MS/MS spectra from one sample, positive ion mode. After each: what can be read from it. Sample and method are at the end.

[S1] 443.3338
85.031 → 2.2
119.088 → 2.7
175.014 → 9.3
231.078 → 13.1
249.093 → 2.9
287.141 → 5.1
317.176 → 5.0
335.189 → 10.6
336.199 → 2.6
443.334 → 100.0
The ion is C23H48NaO6+. This ion alone may not settle the call. tR 492 s.

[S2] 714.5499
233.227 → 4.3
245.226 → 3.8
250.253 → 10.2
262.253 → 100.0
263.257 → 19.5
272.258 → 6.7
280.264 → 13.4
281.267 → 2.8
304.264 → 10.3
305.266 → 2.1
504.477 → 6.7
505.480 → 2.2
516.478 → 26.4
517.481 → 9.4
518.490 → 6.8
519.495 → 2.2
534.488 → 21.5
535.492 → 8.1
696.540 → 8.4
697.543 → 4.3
A weak lead: HexCer 34:2;O3, C40H75NO9, [M+H]+. Confidence 0.53. tR 596 s.
Peak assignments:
696.540 = C40H74NO8+
534.488 = C34H64NO3+
518.490 = C34H64NO2+
516.478 = C34H62NO2+
504.477 = C33H62NO2+
304.264 = C20H34NO+
280.264 = C18H34NO+
272.258 = C16H34NO2+
262.253 = C18H32N+
250.253 = C17H32N+
233.227 = C17H29+

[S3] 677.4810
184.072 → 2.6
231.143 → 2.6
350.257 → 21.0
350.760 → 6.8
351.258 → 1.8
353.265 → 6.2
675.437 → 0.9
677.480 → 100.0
Ion C34H70NaO11+, likely [M+Na]+ of C34H70O11; structure open. Likely class: Organooxygen compounds. This ion alone may not settle the call. Confidence 0.75. tR 507 s.
Peak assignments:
677.480 = C34H70NaO11+ (precursor)
353.265 = C19H38NaO4+

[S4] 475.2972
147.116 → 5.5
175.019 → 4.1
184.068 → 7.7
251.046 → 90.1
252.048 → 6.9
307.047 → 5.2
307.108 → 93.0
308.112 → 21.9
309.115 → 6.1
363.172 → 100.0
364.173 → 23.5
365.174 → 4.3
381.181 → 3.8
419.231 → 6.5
Ion C28H44O4P+, likely [M+H]+ of C28H43O4P; structure open. Likely class: Organic phosphoric acids and derivatives. Confidence 0.90. tR 498 s.
Structure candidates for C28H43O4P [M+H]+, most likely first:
bis(2,4-ditert-butylphenyl) hydrogen phosphate, CC(C)(C)c1ccc(OP(=O)(O)Oc2ccc(C(C)(C)C)cc2C(C)(C)C)c(C(C)(C)C)c1, p=0.30
bis(2,6-ditert-butylphenyl) hydrogen phosphate, CC(C)(C)c1cccc(C(C)(C)C)c1OP(=O)(O)Oc1c(C(C)(C)C)cccc1C(C)(C)C, p=0.07
CC(C)(C)CC(C)(C)c1ccc(OP(=O)(O)Oc2ccc(C(C)(C)CC(C)(C)C)cc2)cc1, p=0.04
bis(3,5-ditert-butylphenyl) hydrogen phosphate, CC(C)(C)c1cc(OP(=O)(O)Oc2cc(C(C)(C)C)cc(C(C)(C)C)c2)cc(C(C)(C)C)c1, p=0.03
something else, p=0.56
Peak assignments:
363.172 = C20H28O4P+
307.108 = C16H20O4P+
251.046 = C12H12O4P+
147.116 = C11H15+

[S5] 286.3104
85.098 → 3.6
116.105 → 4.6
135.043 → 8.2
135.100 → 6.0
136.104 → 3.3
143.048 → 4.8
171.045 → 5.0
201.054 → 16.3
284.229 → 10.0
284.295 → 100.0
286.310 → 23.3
The ion is C18H40NO+. This scan alone may not settle the call. tR 531 s.

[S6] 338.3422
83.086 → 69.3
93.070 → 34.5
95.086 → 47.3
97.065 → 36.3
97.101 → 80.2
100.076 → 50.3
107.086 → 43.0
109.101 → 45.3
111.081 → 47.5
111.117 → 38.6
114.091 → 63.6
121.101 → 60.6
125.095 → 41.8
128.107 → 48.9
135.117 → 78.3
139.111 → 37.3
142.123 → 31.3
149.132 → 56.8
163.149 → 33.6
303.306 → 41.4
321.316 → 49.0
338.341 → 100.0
Ion C22H44NO+, likely [M+H]+ of C22H43NO; structure open. Likely class: Fatty Acyls. Confidence 0.97. tR 584 s.
Peak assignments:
338.341 = C22H44NO+ (precursor)
321.316 = C22H41O+
303.306 = C22H39+
163.149 = C12H19+
149.132 = C11H17+
142.123 = C8H16NO+
139.111 = C9H15O+
135.117 = C10H15+
128.107 = C7H14NO+
125.095 = C8H13O+
121.101 = C9H13+
114.091 = C6H12NO+
111.117 = C8H15+
111.081 = C7H11O+
109.101 = C8H13+
107.086 = C8H11+
100.076 = C5H10NO+
97.101 = C7H13+
97.065 = C6H9O+
95.086 = C7H11+
93.070 = C7H9+
83.086 = C6H11+

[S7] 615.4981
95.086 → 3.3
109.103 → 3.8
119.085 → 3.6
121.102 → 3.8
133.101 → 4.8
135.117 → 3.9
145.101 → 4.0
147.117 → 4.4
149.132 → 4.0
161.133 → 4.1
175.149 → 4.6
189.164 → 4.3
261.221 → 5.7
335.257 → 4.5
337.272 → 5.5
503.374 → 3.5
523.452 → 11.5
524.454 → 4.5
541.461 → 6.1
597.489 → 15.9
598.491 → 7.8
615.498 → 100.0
Best ion formula, uncertain: C39H67O5+. Likely class: Glycerolipids. Confidence 0.84. tR 545 s.
Peak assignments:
615.498 = C39H67O5+ (precursor)
597.489 = C39H65O4+
541.461 = C36H61O3+
523.452 = C36H59O2+
503.374 = C31H51O5+
337.272 = C21H37O3+
335.257 = C21H35O3+
261.221 = C18H29O+
189.164 = C14H21+
175.149 = C13H19+
161.133 = C12H17+
149.132 = C11H17+
147.117 = C11H15+
145.101 = C11H13+
135.117 = C10H15+
133.101 = C10H13+
121.102 = C9H13+
119.085 = C9H11+
95.086 = C7H11+

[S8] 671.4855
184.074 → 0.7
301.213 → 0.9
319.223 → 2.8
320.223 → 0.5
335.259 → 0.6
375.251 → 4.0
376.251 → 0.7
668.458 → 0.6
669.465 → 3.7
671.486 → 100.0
Best ion formula, uncertain: C39H68NaO7+. This scan alone may not settle the call. Confidence 0.70. tR 562 s.
Peak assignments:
671.486 = C39H68NaO7+ (precursor)
375.251 = C21H36NaO4+
335.259 = C21H35O3+
319.223 = C18H32NaO3+
301.213 = C18H30NaO2+

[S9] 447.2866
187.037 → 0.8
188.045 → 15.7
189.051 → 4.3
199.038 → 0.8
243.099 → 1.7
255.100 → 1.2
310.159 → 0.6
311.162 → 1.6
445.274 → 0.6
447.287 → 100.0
Ion C28H40NaO3+, likely [M+Na]+ of C28H40O3; structure open. Likely class: Prenol lipids. Confidence 0.82. tR 568 s.
Structure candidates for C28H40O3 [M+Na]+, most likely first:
COC1=CC(=O)C(C)=C(CC=C(C)CCC=C(C)CCC=C(C)CCC=C(C)C)C1=O, p=0.26
something else, p=0.74
Peak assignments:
447.287 = C28H40NaO3+ (precursor)
311.162 = C18H24NaO3+
255.100 = C14H16NaO3+
243.099 = C13H16NaO3+
199.038 = C12H7O3+
189.051 = C9H10NaO3+
188.045 = C9H9NaO3+•
187.037 = C9H8NaO3+

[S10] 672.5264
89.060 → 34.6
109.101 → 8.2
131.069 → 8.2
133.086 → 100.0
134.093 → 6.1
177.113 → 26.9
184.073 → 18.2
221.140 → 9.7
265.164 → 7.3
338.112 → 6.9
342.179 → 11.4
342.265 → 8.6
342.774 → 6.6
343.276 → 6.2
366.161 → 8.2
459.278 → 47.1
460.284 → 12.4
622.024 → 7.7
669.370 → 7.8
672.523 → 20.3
Ion C34H74NO11+, likely [M+NH4]+ of C34H70O11; structure open. Likely class: Organooxygen compounds. Confidence 0.77. tR 507 s.
Structure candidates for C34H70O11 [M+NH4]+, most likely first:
CCCCCCCCCCCCCCOCCOCCOCCOCCOCCOCCOCCOCCOCCOCCO, p=0.49
something else, p=0.51
Peak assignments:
672.523 = C34H74NO11+ (precursor)
459.278 = C20H43O11+
342.265 = C19H36NO4+
265.164 = C12H25O6+
184.073 = C9H12O4+•
177.113 = C8H17O4+
133.086 = C6H13O3+
109.101 = C8H13+
89.060 = C4H9O2+

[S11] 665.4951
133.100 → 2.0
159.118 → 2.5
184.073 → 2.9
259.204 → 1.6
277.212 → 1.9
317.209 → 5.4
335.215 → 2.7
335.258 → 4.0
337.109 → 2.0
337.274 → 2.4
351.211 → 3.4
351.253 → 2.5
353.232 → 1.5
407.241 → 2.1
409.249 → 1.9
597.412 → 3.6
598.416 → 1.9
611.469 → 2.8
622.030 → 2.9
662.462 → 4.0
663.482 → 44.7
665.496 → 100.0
Best ion formula, uncertain: C37H70NaO8+. This scan alone may not settle the call. tR 571 s.

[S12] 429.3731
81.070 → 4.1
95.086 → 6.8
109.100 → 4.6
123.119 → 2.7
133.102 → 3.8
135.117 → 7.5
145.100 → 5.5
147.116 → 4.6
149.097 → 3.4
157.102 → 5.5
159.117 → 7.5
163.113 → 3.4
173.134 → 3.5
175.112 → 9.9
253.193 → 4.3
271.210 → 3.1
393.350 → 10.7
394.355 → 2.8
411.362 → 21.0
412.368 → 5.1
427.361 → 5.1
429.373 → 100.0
Ion C29H49O2+, likely [M+H]+ of C29H48O2; structure open. Confidence 0.79. tR 598 s.
Structure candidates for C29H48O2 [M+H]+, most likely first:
CCC(CCC(C)C1CCC2C3C(=O)C=C4CC(O)CCC4(C)C3CCC12C)C(C)C, p=0.12
CCC(CCC(C)C1CCC2C3C(C=O)=C4CC(O)CCC4(C)C3CCC12C)C(C)C, p=0.08
Stigmastane-3,6-dione, CCC(CCC(C)C1CCC2C3CC(=O)C4CC(=O)CCC4(C)C3CCC12C)C(C)C, p=0.04
something else, p=0.76
Peak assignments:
429.373 = C29H49O2+ (precursor)
412.368 = C29H48O+•
411.362 = C29H47O+
393.350 = C29H45+
175.112 = C12H15O+
159.117 = C12H15+
157.102 = C12H13+
149.097 = C10H13O+
147.116 = C11H15+
145.100 = C11H13+
135.117 = C10H15+
109.100 = C8H13+
95.086 = C7H11+
81.070 = C6H9+

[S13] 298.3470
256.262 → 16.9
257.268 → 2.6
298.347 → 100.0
Best ion formula, uncertain: C20H44N+. tR 498 s.

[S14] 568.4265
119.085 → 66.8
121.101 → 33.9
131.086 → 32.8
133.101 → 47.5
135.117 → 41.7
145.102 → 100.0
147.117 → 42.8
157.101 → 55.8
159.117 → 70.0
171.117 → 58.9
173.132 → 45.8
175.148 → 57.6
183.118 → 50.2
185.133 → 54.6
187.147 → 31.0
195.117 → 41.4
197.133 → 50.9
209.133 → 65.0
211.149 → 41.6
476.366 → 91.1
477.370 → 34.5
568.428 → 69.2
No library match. Ranked ion formulas (unconfirmed): C38H54N3O+, score 0.09. Small ions: 173.132 C13H17+, 171.117 C13H15+, 159.117 C12H15+, 157.101 C12H13+, 147.117 C11H15+, 145.102 C11H13+, 135.117 C10H15+, 133.101 C10H13+, 131.086 C10H11+, 121.101 C9H13+, 119.085 C9H11+. tR 581 s.

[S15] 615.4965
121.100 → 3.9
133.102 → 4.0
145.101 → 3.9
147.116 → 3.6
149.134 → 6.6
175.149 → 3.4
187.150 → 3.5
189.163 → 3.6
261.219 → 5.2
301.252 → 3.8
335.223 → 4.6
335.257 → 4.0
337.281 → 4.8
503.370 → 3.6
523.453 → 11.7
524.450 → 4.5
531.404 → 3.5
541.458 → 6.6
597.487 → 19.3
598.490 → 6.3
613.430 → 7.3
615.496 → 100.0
Ion C39H67O5+, likely [M+H]+ of C39H66O5; structure open. Confidence 0.78. tR 580 s.
Peak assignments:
615.496 = C39H67O5+ (precursor)
597.487 = C39H65O4+
531.404 = C33H55O5+
523.453 = C36H59O2+
503.370 = C31H51O5+
335.257 = C21H35O3+
335.223 = C20H31O4+
301.252 = C21H33O+
175.149 = C13H19+
147.116 = C11H15+
145.101 = C11H13+

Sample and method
Source given for the study: food metagenome
Acquired on: maXis
Sample metadata: material: food; extract: ethanol-water; method: C18 reverse phase, positive ESI, maXis Impact HD
Dataset: GFOP - Food - Plate1-26;28
Tags: Food, Global FoodOmics, GFOP, Beverage
MassIVE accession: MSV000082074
